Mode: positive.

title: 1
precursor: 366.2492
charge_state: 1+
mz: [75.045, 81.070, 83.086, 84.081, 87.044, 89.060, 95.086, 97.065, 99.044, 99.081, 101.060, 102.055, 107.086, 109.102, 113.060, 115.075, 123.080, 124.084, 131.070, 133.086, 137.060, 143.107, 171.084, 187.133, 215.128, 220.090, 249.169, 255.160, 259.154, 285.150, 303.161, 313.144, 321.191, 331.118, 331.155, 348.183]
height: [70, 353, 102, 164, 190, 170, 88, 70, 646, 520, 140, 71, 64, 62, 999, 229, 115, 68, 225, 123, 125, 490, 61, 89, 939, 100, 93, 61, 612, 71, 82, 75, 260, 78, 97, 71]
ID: Likely formula C17H32O7 ([M+NH4]+, ion C17H36NO7+). This scan alone may not settle the call. Retention time: 5.8 min.
Fragment ions: 321.191 C15H29O7+ (loss of C2H7N); 255.160 C14H23O4+ (loss of C3H13NO3); 249.169 C12H25O5+ (loss of C5H11NO2); 187.133 C10H19O3+ (loss of C7H17NO4); 143.107 C8H15O2+; 137.060 C8H9O2+; 131.070 C6H11O3+; 123.080 C8H11O+; 115.075 C6H11O2+; 113.060 C6H9O2+; 109.102 C8H13+; 107.086 C8H11+; 101.060 C5H9O2+; 99.081 C6H11O+; 99.044 C5H7O2+; 97.065 C6H9O+; 95.086 C7H11+; 89.060 C4H9O2+; 87.044 C4H7O2+; 83.086 C6H11+; 81.070 C6H9+; 75.045 C3H7O2+

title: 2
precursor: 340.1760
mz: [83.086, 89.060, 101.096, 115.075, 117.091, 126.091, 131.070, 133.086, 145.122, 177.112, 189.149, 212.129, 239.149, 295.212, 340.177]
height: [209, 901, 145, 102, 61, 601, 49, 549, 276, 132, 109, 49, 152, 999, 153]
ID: Ion formula probably C17H26NO6+. Retention time: 5.8 min.
Fragment ions: 340.177 C17H26NO6+ precursor; 212.129 C11H18NO3+ (loss of C6H8O3); 189.149 C10H21O3+ (loss of C7H5NO3); 177.112 C8H17O4+ (loss of C9H9NO2); 145.122 C8H17O2+ (loss of C9H9NO4); 131.070 C6H11O3+; 117.091 C6H13O2+; 115.075 C6H11O2+; 101.096 C6H13O+; 89.060 C4H9O2+; 83.086 C6H11+

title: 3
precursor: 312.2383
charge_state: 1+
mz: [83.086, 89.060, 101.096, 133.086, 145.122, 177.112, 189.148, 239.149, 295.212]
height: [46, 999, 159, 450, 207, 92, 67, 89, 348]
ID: [M+NH4]+ of C14H30O6, probably 2-[2-[2-[2-(2-butoxyethoxy)ethoxy]ethoxy]ethoxy]ethanol, CCCCOCCOCCOCCOCCOCCO. Retention time: 5.8 min.
Chance of each structure for C14H30O6 [M+NH4]+: 2-[2-[2-[2-(2-butoxyethoxy)ethoxy]ethoxy]ethoxy]ethanol, CCCCOCCOCCOCCOCCOCCO (73%); not listed (27%)
Fragment ions: 295.212 C14H31O6+ (loss of NH3); 239.149 C10H23O6+ (loss of C4H11N); 145.122 C8H17O2+ (loss of C6H17NO4); 101.096 C6H13O+; 89.060 C4H9O2+; 83.086 C6H11+

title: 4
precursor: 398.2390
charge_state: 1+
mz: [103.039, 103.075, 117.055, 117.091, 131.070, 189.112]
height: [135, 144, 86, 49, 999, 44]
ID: Likely formula C17H32O9 ([M+NH4]+, ion C17H36NO9+). Class: Carboxylic acids and derivatives. Retention time: 6.0 min.
Fragment ions: 189.112 C9H17O4+; 131.070 C6H11O3+; 117.091 C6H13O2+; 117.055 C5H9O3+; 103.075 C5H11O2+; 103.039 C4H7O3+

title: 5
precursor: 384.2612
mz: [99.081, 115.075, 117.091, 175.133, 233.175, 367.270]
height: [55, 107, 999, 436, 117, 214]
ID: Low-mass fragments fit 117.091 C6H13O2+, 115.075 C6H11O2+, 99.081 C6H11O+. Retention time: 6.2 min.

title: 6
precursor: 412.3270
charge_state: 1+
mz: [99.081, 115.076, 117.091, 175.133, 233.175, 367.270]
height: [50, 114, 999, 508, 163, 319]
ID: Ion formula probably C20H46NO7+. Retention time: 6.2 min.
Chance of each structure for C20H42O7 [M+NH4]+: CCOCC(C)OCC(C)OCC(C)OCC(C)OCC(C)OCC(C)O (32%); CCOC(C)COC(C)COC(C)COC(C)COC(C)COC(C)CO (15%); not listed (53%)
Fragment ions: 367.270 C18H39O7+ (loss of C2H7N); 175.133 C9H19O3+; 117.091 C6H13O2+; 115.076 C6H11O2+; 99.081 C6H11O+

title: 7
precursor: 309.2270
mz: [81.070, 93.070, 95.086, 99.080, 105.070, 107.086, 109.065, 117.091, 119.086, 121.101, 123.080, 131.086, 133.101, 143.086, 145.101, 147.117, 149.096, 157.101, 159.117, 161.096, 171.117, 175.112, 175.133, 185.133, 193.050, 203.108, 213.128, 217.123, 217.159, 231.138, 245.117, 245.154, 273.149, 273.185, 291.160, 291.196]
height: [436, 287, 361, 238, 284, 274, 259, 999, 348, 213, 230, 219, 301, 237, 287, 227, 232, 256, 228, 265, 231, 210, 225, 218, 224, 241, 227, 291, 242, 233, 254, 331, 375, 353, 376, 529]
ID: Ion formula probably C15H33O6+. This scan alone may not settle the call. Retention time: 6.3 min.
Fragment ions: 175.133 C9H19O3+ (loss of C6H14O3); 161.096 C11H13O+ (loss of C4H20O5); 159.117 C12H15+ (loss of C3H18O6); 157.101 C12H13+ (loss of C3H20O6); 149.096 C10H13O+ (loss of C5H20O5); 147.117 C11H15+ (loss of C4H18O6); 145.101 C11H13+ (loss of C4H20O6); 143.086 C11H11+ (loss of C4H22O6); 131.086 C10H11+ (loss of C5H22O6); 123.080 C8H11O+ (loss of C7H22O5); 121.101 C9H13+ (loss of C6H20O6); 119.086 C9H11+ (loss of C6H22O6); 117.091 C6H13O2+ (loss of C9H20O4); 109.065 C7H9O+; 107.086 C8H11+; 105.070 C8H9+; 99.080 C6H11O+; 95.086 C7H11+; 93.070 C7H9+; 81.070 C6H9+

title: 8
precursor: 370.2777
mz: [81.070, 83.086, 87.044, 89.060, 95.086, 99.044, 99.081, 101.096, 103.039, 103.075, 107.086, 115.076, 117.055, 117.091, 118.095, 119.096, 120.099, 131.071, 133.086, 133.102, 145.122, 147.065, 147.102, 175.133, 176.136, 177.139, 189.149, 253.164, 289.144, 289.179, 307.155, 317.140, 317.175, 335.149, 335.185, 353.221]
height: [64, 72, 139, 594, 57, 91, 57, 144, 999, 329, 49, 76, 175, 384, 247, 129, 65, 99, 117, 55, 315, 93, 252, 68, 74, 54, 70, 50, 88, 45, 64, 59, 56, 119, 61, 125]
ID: Low-mass fragments fit 147.102 C7H15O3+, 147.065 C6H11O4+, 145.122 C8H17O2+, 131.071 C6H11O3+, 117.091 C6H13O2+, 117.055 C5H9O3+, 115.076 C6H11O2+, 103.075 C5H11O2+, 103.039 C4H7O3+, 101.096 C6H13O+, 99.081 C6H11O+, 99.044 C5H7O2+, 95.086 C7H11+, 89.060 C4H9O2+, 87.044 C4H7O2+, 83.086 C6H11+, 81.070 C6H9+. Retention time: 6.3 min.

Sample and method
Source given for the study: environmental samples
Instrument: Q Exactive
Material: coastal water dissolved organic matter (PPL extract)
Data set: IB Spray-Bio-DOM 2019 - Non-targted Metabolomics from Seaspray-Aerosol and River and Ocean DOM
